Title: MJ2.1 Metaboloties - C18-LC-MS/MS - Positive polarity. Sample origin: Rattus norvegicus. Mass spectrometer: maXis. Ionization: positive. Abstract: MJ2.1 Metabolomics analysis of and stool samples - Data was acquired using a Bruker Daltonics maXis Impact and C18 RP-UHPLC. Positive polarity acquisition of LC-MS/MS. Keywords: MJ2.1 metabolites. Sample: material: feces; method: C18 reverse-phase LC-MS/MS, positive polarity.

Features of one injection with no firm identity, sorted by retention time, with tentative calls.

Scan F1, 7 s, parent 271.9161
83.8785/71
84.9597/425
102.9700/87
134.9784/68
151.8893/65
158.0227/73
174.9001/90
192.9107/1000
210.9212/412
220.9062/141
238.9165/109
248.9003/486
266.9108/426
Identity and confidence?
Likely inorganic or metal-containing ion. (p = 0.80)

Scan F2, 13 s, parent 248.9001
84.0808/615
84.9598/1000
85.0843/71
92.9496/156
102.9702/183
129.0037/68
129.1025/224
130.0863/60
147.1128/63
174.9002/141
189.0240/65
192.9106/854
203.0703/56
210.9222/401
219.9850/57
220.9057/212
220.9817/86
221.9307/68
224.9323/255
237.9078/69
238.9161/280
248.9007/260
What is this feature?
Neutral losses: CO to 220.9057, C2H2O3 to 174.9002.

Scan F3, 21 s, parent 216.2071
58.0656/50 (C3H8N+ (loss of C8H18N2O))
70.0654/167 (C4H8N+ (loss of C7H18N2O))
72.0810/724 (C4H10N+ (loss of C7H16N2O))
74.0603/316 (C3H8NO+ (loss of C8H18N2))
84.0809/261 (C5H10N+ (loss of C6H16N2O))
100.0755/60 (C5H10NO+ (loss of C6H16N2))
112.1121/71 (C7H14N+ (loss of C4H12N2O))
116.0706/1000
128.1069/882 (C7H14NO+ (loss of C4H12N2))
129.1021/201 (C6H13N2O+ (loss of C5H13N))
130.0863/111
139.0865/66
142.1228/145 (C8H16NO+ (loss of C3H10N2))
145.1336/124 (C7H17N2O+ (loss of C4H9N))
147.1128/59
174.9915/63
193.0019/71
199.1076/80
199.1804/481 (C11H23N2O+ (loss of NH3))
216.2072/690 (precursor)
Annotation?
C11H26N3O+; most likely C11H25N3O as [M+H]+. No structure assigned. Class: Carboximidic acids and derivatives. (p = 0.90).
Structure candidates for C11H25N3O [M+H]+, most likely first: CCCC(=O)NCCCNCCCCN (in silico), p=11%; N-[3-(4-aminobutylamino)propyl]-2-methylpropanamide, CC(C)C(=O)NCCCNCCCCN (in silico), p=4%; other, p=85%

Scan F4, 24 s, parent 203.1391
84.0445/63 (C4H6NO+ (loss of C5H13NO2))
84.0809/49 (C5H10N+ (loss of C4H9NO3))
86.0965/1000 (C5H12N+ (loss of C4H7NO3))
130.0500/131 (C5H8NO3+ (loss of C4H11N))
144.0656/53 (C6H10NO3+ (loss of C3H9N))
148.0604/45
156.1384/106
158.1177/62 (C8H16NO2+ (loss of CH3NO))
What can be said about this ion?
C9H19N2O3+; most likely C9H18N2O3 as [M+H]+. No structure assigned. (p = 0.85)

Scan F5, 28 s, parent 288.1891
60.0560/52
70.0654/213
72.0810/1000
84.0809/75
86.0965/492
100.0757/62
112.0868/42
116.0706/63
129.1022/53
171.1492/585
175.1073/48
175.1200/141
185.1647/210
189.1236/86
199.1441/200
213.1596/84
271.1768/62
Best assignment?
Fragments with one fitting formula: 86.0965 C5H12N+, 84.0809 C5H10N+, 72.0810 C4H10N+, 70.0654 C4H8N+.

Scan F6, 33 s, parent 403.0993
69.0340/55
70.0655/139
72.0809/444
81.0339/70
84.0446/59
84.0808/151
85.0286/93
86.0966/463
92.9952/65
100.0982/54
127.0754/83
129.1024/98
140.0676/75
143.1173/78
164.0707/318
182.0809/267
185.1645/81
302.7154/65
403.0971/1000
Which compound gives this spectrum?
Fragments with one fitting formula: 129.1024 C6H13N2O+, 127.0754 C7H11O2+, 86.0966 C5H12N+, 85.0286 C4H5O2+, 84.0808 C5H10N+, 84.0446 C4H6NO+, 81.0339 C5H5O+, 72.0809 C4H10N+, 70.0655 C4H8N+, 69.0340 C4H5O+.

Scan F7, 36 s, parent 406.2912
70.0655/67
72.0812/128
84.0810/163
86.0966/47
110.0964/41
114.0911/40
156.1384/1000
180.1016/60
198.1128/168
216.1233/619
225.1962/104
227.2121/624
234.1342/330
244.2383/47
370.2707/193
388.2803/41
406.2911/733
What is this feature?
Neutral losses: 2 H2O to 370.2707. Fragments with one fitting formula: 156.1384 C9H18NO+, 84.0810 C5H10N+, 72.0812 C4H10N+, 70.0655 C4H8N+. Formula candidates: C19H40N3O6+ (98% of fragment height).

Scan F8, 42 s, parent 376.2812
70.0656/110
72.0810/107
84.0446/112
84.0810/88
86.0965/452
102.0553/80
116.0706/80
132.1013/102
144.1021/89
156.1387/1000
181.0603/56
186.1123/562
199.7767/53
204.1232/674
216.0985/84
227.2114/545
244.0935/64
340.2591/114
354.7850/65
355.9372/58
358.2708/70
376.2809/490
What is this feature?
Formula candidates: C18H38N3O5+ (91% of fragment height). Top candidate: [M+H]+ of C18H37N3O5. Assuming C18H38N3O5+: fragment formulas: 358.2708 C18H36N3O4+, 340.2591 C18H34N3O3+, 227.2114 C13H27N2O+, 204.1232 C9H18NO4+, 186.1123 C9H16NO3+, 181.0603 C8H9N2O3+, 156.1387 C9H18NO+, 144.1021 C7H14NO2+, 132.1013 C6H14NO2+, 116.0706 C5H10NO2+, 102.0553 C4H8NO2+, 86.0965 C5H12N+, 84.0810 C5H10N+, 84.0446 C4H6NO+, 72.0810 C4H10N+, 70.0656 C4H8N+.

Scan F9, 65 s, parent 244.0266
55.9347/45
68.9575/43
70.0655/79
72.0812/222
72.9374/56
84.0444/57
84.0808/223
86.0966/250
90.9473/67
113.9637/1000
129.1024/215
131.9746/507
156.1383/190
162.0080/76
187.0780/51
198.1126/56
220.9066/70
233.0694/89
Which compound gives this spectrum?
Likely inorganic or metal-containing ion. (p = 0.80)

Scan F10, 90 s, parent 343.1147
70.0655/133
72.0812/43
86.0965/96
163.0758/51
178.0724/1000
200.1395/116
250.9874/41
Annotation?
Fragments with one fitting formula: 86.0965 C5H12N+, 70.0655 C4H8N+. Formula candidates: C15H23N2O3S2+ (70% of fragment height).

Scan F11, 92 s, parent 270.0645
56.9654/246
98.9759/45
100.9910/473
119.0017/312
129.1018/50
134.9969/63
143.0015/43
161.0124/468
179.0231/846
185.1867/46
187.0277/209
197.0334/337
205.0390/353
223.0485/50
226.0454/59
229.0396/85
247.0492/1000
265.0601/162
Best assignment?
Reads as calcium adduct ion (CaC10H16NO5+). (p = 0.91)

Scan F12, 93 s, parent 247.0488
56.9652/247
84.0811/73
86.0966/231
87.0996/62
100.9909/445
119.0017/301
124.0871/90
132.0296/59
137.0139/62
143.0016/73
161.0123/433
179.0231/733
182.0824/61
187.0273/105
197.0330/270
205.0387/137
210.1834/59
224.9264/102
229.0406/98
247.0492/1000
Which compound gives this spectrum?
Reads as calcium adduct ion (CaC8H15O6+). (p = 0.80)

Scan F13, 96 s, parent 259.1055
72.0811/90 (C4H10N+ (loss of C8H6NNaO3))
84.0809/135 (C5H10N+ (loss of C7H6NNaO3))
86.0966/529 (C5H12N+ (loss of C7H4NNaO3))
149.0599/303 (C9H9O2+ (loss of C3H7N2NaO))
172.9376/69
235.0471/83
259.1058/1000 (precursor)
What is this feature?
C12H16N2NaO3+; most likely C12H16N2O3 as [M+Na]+. No structure assigned. Another ion of the same compound would help confirm this. (p = 0.70)

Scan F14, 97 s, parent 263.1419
56.0499/317 (C3H6N+)
61.0111/60 (C2H5S+)
86.0964/135 (C5H12N+ (loss of C6H11NO3S))
91.0542/53 (C7H7+ (loss of C4H16N2O3S))
104.0529/1000 (C4H10NS+ (loss of C7H13NO3))
116.0704/194 (C5H10NO2+ (loss of C6H13NOS))
120.0809/176 (C8H10N+ (loss of C3H13NO3S))
149.0961/52 (C10H13O+ (loss of CH10N2O2S))
188.0706/47
203.0816/121
245.0910/122
263.1410/138 (precursor)
Identity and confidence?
C11H23N2O3S+; most likely C11H22N2O3S as [M+H]+. No structure assigned. Class: Carboxylic acids and derivatives. (p = 0.94).
Structure candidates for C11H22N2O3S [M+H]+, most likely first: methionylisoleucine, CCC(C)C(NC(=O)C(N)CCSC)C(=O)O, p=30%; Met-Leu, CSCCC(N)C(=O)NC(CC(C)C)C(=O)O, p=17%; other, p=53%

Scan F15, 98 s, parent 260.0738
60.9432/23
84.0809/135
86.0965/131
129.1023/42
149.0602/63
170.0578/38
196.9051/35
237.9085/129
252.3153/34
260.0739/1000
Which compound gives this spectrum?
Unknown.
